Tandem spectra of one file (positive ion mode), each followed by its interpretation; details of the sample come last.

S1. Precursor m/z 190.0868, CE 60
55.0547   88.1 "C4H7+ (C7H5NO2 lost)"; 58.0655   73.6 "C3H8N+ (C8H4O2 lost)"; 64.0139   47.3; 91.0550   85.6 "C7H7+ (C4H5NO2 lost)"; 106.8578   57.8; 119.0739   48.3 "C8H9N+•"; 130.0657   100.0 "C9H8N+ (C2H4O2 lost)"; 134.0975   57.3 "C9H12N+ (C2O2 lost)"; 134.8656   50.2; 138.0883   54.3; 144.0820   79.9 "C10H10N+ (CH2O2 lost)"; 145.0661   64.6 "C10H9O+ (CH3NO lost)"; 154.0222   67.2; 154.0306   67.1; 162.0925   85.1 "C10H12NO+ (CO lost)"; 190.0886   57.5 "C11H12NO2+ precursor"
Which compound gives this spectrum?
Likely formula C11H11NO2 ([M+H]+, ion C11H12NO2+).

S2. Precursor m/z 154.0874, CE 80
43.0182   69.1 "C2H3O+ (C6H9NO lost)"; 53.0390   59.0 "C4H5+ (C4H7NO2 lost)"; 55.0546   74.6 "C4H7+ (C4H5NO2 lost)"; 56.0499   55.6 "C3H6N+ (C5H6O2 lost)"; 65.0390   58.4 "C5H5+ (C3H7NO2 lost)"; 67.0546   93.1 "C5H7+ (C3H5NO2 lost)"; 69.0340   40.5 "C4H5O+ (C4H7NO lost)"; 70.0656   62.8 "C4H8N+ (C4H4O2 lost)"; 71.0496   43.8 "C4H7O+ (C4H5NO lost)"; 80.0501   55.5 "C5H6N+ (C3H6O2 lost)"; 84.0813   47.5 "C5H10N+ (C3H2O2 lost)"; 94.0658   53.9 "C6H8N+ (C2H4O2 lost)"; 95.0497   94.8 "C6H7O+ (C2H5NO lost)"; 95.0609   100.0; 98.0783   39.6; 110.0610   60.4 "C6H8NO+ (C2H4O lost)"; 126.0559   57.3 "C6H8NO2+ (C2H4 lost)"; 126.0927   51.0 "C7H12NO+ (CO lost)"
Annotation?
The ion is C8H12NO2+.

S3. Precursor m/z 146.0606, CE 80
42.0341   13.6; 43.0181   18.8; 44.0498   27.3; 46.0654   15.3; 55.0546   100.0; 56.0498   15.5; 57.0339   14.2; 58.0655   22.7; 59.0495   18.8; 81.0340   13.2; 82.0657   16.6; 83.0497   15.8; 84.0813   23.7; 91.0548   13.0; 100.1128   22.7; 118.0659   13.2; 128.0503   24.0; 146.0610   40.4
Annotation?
The ion is C9H8NO+.

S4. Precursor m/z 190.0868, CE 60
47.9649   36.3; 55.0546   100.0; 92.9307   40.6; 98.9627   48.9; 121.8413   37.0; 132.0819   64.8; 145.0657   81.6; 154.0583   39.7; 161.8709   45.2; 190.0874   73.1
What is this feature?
Likely formula C11H11NO2 ([M+H]+, ion C11H12NO2+).

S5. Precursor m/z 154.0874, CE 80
42.0341   59.9 "C2H4N+ (C6H8O2 lost)"; 43.0182   67.0 "C2H3O+ (C6H9NO lost)"; 53.0390   63.8 "C4H5+ (C4H7NO2 lost)"; 55.0545   77.8 "C4H7+ (C4H5NO2 lost)"; 56.0499   50.4 "C3H6N+ (C5H6O2 lost)"; 67.0546   94.7 "C5H7+ (C3H5NO2 lost)"; 70.0657   56.4 "C4H8N+ (C4H4O2 lost)"; 80.0499   74.8 "C5H6N+ (C3H6O2 lost)"; 84.0814   44.8 "C5H10N+ (C3H2O2 lost)"; 94.0658   79.7 "C6H8N+ (C2H4O2 lost)"; 95.0498   80.5 "C6H7O+ (C2H5NO lost)"; 95.0609   100.0; 108.0815   64.2 "C7H10N+ (CH2O2 lost)"; 110.0608   64.6 "C6H8NO+ (C2H4O lost)"; 126.0560   48.6 "C6H8NO2+ (C2H4 lost)"; 136.0766   47.7 "C8H10NO+ (H2O lost)"; 139.0637   48.2 "C7H9NO2+•"; 154.0870   53.9 "C8H12NO2+ precursor"
Annotation?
The ion is C8H12NO2+.

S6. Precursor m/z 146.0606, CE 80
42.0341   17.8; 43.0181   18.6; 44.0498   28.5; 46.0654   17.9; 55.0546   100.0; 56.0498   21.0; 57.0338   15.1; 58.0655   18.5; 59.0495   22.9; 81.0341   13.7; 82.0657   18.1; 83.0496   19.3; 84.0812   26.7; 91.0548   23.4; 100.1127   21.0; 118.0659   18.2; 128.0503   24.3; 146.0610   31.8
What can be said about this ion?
The ion is C9H8NO+.

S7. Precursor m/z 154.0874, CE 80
43.0181   6.8 "C2H3O+ (C6H9NO lost)"; 55.0546   7.1 "C4H7+ (C4H5NO2 lost)"; 56.0499   6.2 "C3H6N+ (C5H6O2 lost)"; 65.0391   5.6 "C5H5+ (C3H7NO2 lost)"; 67.0547   6.0 "C5H7+ (C3H5NO2 lost)"; 70.0656   5.6 "C4H8N+ (C4H4O2 lost)"; 84.0813   9.4 "C5H10N+ (C3H2O2 lost)"; 94.0658   4.6 "C6H8N+ (C2H4O2 lost)"; 95.0498   8.3 "C6H7O+ (C2H5NO lost)"; 95.0610   9.6; 98.0783   100.0; 108.0452   4.4 "C6H6NO+ (C2H6O lost)"; 108.0815   4.9 "C7H10N+ (CH2O2 lost)"; 110.0610   4.2 "C6H8NO+ (C2H4O lost)"; 125.0849   18.9; 126.0558   6.2 "C6H8NO2+ (C2H4 lost)"; 126.0927   97.8 "C7H12NO+ (CO lost)"; 154.0871   4.2 "C8H12NO2+ precursor"
Best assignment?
The ion is C8H12NO2+.

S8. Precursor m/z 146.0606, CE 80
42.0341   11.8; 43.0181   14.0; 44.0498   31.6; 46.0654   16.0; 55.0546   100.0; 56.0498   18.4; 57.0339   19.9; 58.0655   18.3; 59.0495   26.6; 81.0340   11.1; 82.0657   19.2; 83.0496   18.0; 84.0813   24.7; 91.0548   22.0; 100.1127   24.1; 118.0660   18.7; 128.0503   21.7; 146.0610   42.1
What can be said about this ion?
The ion is C9H8NO+.

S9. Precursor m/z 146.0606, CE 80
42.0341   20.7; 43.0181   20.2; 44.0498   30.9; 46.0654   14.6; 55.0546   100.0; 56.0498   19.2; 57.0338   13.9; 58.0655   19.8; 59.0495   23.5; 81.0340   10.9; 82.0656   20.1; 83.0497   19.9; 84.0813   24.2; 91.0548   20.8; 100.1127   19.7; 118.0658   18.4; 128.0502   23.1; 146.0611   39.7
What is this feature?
The ion is C9H8NO+.

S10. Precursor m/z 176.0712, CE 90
42.0342   22.0 "C2H4N+ (C8H6O2 lost)"; 43.0182   29.0 "C2H3O+ (C8H7NO lost)"; 55.0546   50.9 "C4H7+ (C6H3NO2 lost)"; 65.0390   20.5 "C5H5+ (C5H5NO2 lost)"; 67.0547   24.2 "C5H7+ (C5H3NO2 lost)"; 70.0656   40.7; 77.0390   45.6 "C6H5+ (C4H5NO2 lost)"; 79.0547   43.4 "C6H7+ (C4H3NO2 lost)"; 91.0548   49.6 "C7H7+ (C3H3NO2 lost)"; 92.0582   22.9; 95.0497   34.6 "C6H7O+ (C4H3NO lost)"; 103.0549   49.6 "C8H7+ (C2H3NO2 lost)"; 105.0453   33.5; 106.0659   39.8 "C7H8N+ (C3H2O2 lost)"; 106.0739   24.3; 118.0660   44.4 "C8H8N+ (C2H2O2 lost)"; 130.0659   100.0 "C9H8N+ (CH2O2 lost)"; 132.0816   29.0 "C9H10N+ (CO2 lost)"
What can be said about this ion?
Likely formula C10H9NO2 ([M+H]+, ion C10H10NO2+).

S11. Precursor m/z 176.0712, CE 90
42.0342   15.4 "C2H4N+ (C8H6O2 lost)"; 43.0182   20.2 "C2H3O+ (C8H7NO lost)"; 44.0498   21.9 "C2H6N+ (C8H4O2 lost)"; 55.0546   50.6 "C4H7+ (C6H3NO2 lost)"; 56.0499   16.7 "C3H6N+ (C7H4O2 lost)"; 58.0656   15.7; 70.0658   15.2; 80.0500   20.7 "C5H6N+ (C5H4O2 lost)"; 91.0548   40.4 "C7H7+ (C3H3NO2 lost)"; 92.0583   21.8; 96.0451   100.0 "C5H6NO+ (C5H4O lost)"; 103.0549   17.1 "C8H7+ (C2H3NO2 lost)"; 105.0455   14.7; 118.0660   27.1 "C8H8N+ (C2H2O2 lost)"; 119.0612   22.1; 119.0737   16.1 "C8H9N+•"; 132.0818   17.0 "C9H10N+ (CO2 lost)"; 148.0518   33.2 "C9H8O2+•"
What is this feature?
Likely formula C10H9NO2 ([M+H]+, ion C10H10NO2+).

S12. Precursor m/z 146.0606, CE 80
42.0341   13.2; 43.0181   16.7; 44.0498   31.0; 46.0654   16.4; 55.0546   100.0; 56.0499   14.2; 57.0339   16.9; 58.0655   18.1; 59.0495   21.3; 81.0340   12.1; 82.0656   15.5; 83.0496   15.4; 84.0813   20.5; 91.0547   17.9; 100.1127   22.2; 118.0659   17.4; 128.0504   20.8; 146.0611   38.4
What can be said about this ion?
The ion is C9H8NO+.

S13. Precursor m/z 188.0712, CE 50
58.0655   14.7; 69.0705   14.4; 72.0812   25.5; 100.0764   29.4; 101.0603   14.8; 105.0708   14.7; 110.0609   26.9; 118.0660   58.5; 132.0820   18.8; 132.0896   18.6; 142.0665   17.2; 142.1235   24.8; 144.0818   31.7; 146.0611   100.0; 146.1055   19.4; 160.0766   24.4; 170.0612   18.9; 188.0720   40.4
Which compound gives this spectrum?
The ion is C11H10NO2+.

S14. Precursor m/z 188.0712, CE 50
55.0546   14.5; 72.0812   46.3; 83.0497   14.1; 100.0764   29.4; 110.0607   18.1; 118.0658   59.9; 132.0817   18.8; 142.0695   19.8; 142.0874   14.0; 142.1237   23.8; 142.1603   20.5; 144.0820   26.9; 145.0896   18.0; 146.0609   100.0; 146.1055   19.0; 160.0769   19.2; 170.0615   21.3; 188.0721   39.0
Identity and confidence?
The ion is C11H10NO2+.

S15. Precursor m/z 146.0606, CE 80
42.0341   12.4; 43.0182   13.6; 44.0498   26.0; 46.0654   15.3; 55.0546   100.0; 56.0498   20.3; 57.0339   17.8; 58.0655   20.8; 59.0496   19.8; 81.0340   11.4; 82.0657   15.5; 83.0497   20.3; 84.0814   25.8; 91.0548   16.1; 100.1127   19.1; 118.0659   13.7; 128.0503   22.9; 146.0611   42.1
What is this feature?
The ion is C9H8NO+.

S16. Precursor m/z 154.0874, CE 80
41.0388   41.0 "C3H5+ (C5H7NO2 lost)"; 42.0341   42.5 "C2H4N+ (C6H8O2 lost)"; 43.0182   63.5 "C2H3O+ (C6H9NO lost)"; 53.0389   46.5 "C4H5+ (C4H7NO2 lost)"; 55.0546   92.5 "C4H7+ (C4H5NO2 lost)"; 56.0499   64.3 "C3H6N+ (C5H6O2 lost)"; 65.0391   43.0 "C5H5+ (C3H7NO2 lost)"; 67.0547   59.8 "C5H7+ (C3H5NO2 lost)"; 70.0657   50.1 "C4H8N+ (C4H4O2 lost)"; 80.0501   47.4 "C5H6N+ (C3H6O2 lost)"; 81.0705   56.7 "C6H9+ (C2H3NO2 lost)"; 94.0658   44.5 "C6H8N+ (C2H4O2 lost)"; 95.0497   76.7 "C6H7O+ (C2H5NO lost)"; 95.0610   100.0; 110.0609   43.8 "C6H8NO+ (C2H4O lost)"; 126.0559   44.7 "C6H8NO2+ (C2H4 lost)"; 126.0928   43.2 "C7H12NO+ (CO lost)"; 136.0767   39.0 "C8H10NO+ (H2O lost)"
Which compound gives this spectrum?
The ion is C8H12NO2+.

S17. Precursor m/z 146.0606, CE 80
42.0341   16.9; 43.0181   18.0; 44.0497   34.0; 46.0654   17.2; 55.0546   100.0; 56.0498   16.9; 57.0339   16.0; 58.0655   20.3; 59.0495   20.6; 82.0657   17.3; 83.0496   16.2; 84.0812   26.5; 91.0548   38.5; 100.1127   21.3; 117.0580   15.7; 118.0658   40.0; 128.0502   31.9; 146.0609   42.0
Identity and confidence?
The ion is C9H8NO+.

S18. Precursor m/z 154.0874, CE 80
42.0342   43.3 "C2H4N+ (C6H8O2 lost)"; 43.0182   58.5 "C2H3O+ (C6H9NO lost)"; 53.0390   50.3 "C4H5+ (C4H7NO2 lost)"; 55.0546   75.8 "C4H7+ (C4H5NO2 lost)"; 56.0499   50.6 "C3H6N+ (C5H6O2 lost)"; 65.0392   51.7 "C5H5+ (C3H7NO2 lost)"; 67.0547   92.3 "C5H7+ (C3H5NO2 lost)"; 70.0657   55.1 "C4H8N+ (C4H4O2 lost)"; 71.0497   40.7 "C4H7O+ (C4H5NO lost)"; 80.0501   42.5 "C5H6N+ (C3H6O2 lost)"; 82.0657   46.8 "C5H8N+ (C3H4O2 lost)"; 94.0658   75.6 "C6H8N+ (C2H4O2 lost)"; 95.0499   78.7 "C6H7O+ (C2H5NO lost)"; 95.0611   100.0; 108.0451   43.5 "C6H6NO+ (C2H6O lost)"; 108.0815   49.0 "C7H10N+ (CH2O2 lost)"; 110.0609   52.2 "C6H8NO+ (C2H4O lost)"; 126.0559   39.8 "C6H8NO2+ (C2H4 lost)"
Best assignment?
The ion is C8H12NO2+.

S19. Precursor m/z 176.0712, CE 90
42.0341   5.7 "C2H4N+ (C8H6O2 lost)"; 55.0545   7.0 "C4H7+ (C6H3NO2 lost)"; 56.0499   5.5 "C3H6N+ (C7H4O2 lost)"; 78.0343   16.2 "C5H4N+ (C5H6O2 lost)"; 79.0421   7.8; 80.0498   7.1 "C5H6N+ (C5H4O2 lost)"; 91.0548   6.5 "C7H7+ (C3H3NO2 lost)"; 92.0375   11.0; 93.0452   7.3; 96.0449   100.0 "C5H6NO+ (C5H4O lost)"; 103.0548   13.1 "C8H7+ (C2H3NO2 lost)"; 105.0454   6.3; 119.0612   11.7; 120.0327   6.9; 121.0766   7.2; 130.0658   33.6 "C9H8N+ (CH2O2 lost)"; 148.0515   24.8; 148.0878   7.6
What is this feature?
Likely formula C10H9NO2 ([M+H]+, ion C10H10NO2+).

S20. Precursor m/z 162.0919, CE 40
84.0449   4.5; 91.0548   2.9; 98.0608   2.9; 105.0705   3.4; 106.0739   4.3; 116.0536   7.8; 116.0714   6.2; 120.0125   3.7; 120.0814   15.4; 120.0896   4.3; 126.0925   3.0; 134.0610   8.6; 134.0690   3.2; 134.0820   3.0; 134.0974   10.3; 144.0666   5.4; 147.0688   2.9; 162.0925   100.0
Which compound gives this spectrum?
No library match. Ranked ion formulas (unconfirmed): C10H12NO+ (score 0.73, explains 52%). The first would be C10H11NO as [M+H]+. Under C10H12NO+: assigned ions: 134.0974 C9H12N+, 134.0610 C8H8NO+, 120.0814 C8H10N+, 105.0705 C8H9+, 98.0608 C5H8NO+, 91.0548 C7H7+, 84.0449 C4H6NO+. Neutral losses: CO to 134.0974, C2H4 to 134.0610, C2H2O to 120.0814, C6H6 to 84.0449.

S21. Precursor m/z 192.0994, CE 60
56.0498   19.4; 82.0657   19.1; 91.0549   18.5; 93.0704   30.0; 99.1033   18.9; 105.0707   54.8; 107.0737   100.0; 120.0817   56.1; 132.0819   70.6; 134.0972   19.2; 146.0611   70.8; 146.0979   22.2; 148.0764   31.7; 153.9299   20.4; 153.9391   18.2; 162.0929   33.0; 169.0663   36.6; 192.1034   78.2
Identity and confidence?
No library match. Formula: undetermined. Fragments with one fitting formula: 93.0704 C7H9+, 82.0657 C5H8N+, 56.0498 C3H6N+.

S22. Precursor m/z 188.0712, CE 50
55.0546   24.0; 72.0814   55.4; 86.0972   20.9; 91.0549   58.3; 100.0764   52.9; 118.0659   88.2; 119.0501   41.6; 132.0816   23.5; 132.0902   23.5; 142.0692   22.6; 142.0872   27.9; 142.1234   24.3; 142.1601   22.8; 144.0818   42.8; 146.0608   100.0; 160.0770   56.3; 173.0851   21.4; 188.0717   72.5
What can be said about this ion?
The ion is C11H10NO2+.

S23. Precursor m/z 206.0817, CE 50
58.0655   32.3 "C3H8N+ (C8H4O3 lost)"; 67.0547   10.3 "C5H7+ (C6H5NO3 lost)"; 74.0242   13.2 "C2H4NO2+ (C9H8O lost)"; 76.0761   100.0; 85.0654   12.5 "C5H9O+ (C6H3NO2 lost)"; 95.0498   12.3 "C6H7O+ (C5H5NO2 lost)"; 102.0554   18.8 "C4H8NO2+ (C7H4O lost)"; 120.0813   16.2 "C8H10N+ (C3H2O3 lost)"; 132.0816   25.4 "C9H10N+ (C2H2O3 lost)"; 136.0764   10.0 "C8H10NO+ (C3H2O2 lost)"; 146.0611   11.1 "C9H8NO+ (C2H4O2 lost)"; 146.0975   17.0; 160.1130   12.5; 162.0924   55.8 "C10H12NO+ (CO2 lost)"; 164.0719   10.0 "C9H10NO2+ (C2H2O lost)"; 176.1445   13.8; 178.0876   14.5 "C10H12NO2+ (CO lost)"; 206.0828   16.3 "C11H12NO3+ precursor"
Identity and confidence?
The ion is C11H12NO3+.

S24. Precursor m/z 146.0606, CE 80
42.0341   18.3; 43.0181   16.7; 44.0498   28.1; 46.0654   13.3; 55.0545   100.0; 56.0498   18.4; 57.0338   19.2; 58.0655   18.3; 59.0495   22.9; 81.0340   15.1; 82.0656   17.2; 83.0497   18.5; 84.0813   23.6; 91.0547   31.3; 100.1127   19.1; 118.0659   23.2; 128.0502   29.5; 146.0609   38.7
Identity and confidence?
The ion is C9H8NO+.

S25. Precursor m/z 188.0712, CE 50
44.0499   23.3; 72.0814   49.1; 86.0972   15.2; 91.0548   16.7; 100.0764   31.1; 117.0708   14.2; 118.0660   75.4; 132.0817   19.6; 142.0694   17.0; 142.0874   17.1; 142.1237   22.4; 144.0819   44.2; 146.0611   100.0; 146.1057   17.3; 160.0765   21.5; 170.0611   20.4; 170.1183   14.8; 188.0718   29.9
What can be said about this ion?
The ion is C11H10NO2+.

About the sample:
Mass spectrometer: Thermo Orbitrap Exploris 480
Study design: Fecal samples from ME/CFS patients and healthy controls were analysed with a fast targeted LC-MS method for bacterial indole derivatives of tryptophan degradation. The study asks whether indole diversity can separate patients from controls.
Run details: material: feces; clinical group: ME/CFS patient; extract: 50% methanol, C18 solid phase extraction; condition: MECFS; chromatography: Reversed phase; CORTECS UPLC T3 (50 x 2.1mm, 1.6um)
Data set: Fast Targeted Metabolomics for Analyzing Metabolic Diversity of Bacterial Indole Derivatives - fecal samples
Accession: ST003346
